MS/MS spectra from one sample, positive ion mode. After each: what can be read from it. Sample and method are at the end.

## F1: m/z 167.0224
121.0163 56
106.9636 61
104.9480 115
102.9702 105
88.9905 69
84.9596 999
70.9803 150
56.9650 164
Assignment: Likely inorganic or metal-containing ion. RT = 92 s

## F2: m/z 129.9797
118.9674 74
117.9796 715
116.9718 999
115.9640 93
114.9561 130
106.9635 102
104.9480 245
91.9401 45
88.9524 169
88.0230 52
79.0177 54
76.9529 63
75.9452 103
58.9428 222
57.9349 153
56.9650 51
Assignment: Likely inorganic or metal-containing ion. RT = 91 s

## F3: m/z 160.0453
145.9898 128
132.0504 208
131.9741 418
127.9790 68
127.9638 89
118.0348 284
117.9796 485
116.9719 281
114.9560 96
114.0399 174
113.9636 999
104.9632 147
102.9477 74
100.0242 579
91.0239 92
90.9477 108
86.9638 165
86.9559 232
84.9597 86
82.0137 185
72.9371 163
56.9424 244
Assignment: Precursor loses CO to 132.0504, C2H2O to 118.0348, CH2O2 to 114.0399, C2H4O2 to 100.0242. No confident formula. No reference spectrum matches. RT = 91 s

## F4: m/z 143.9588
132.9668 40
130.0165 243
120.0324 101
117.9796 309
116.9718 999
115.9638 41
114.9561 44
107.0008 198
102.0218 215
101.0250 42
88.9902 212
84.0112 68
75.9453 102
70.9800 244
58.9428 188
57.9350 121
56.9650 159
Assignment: Likely inorganic or metal-containing ion. RT = 91 s

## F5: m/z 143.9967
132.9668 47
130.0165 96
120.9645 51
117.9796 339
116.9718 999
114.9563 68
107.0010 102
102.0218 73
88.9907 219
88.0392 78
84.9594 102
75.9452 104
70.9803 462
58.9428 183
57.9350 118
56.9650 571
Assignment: Likely inorganic or metal-containing ion. RT = 92 s

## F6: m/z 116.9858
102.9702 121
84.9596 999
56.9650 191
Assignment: Likely inorganic or metal-containing ion. RT = 91 s

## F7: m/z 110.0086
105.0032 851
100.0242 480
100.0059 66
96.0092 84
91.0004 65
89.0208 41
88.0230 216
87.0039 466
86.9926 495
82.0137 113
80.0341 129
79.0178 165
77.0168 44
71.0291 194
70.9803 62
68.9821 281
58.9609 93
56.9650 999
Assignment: Probably not a sample metabolite as such: magnesium adduct ion, MgC3H4NO2+. RT = 91 s

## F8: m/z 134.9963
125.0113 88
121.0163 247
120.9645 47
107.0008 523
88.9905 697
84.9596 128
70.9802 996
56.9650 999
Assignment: Probably not a sample metabolite as such: calcium adduct ion, CaC2H7O4+. RT = 91 s

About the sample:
Acquired on: Q Exactive
Run type: blank
Data set: BAAT knockout mouse metabolome
Tags: Mouse, bile acid, BAAT
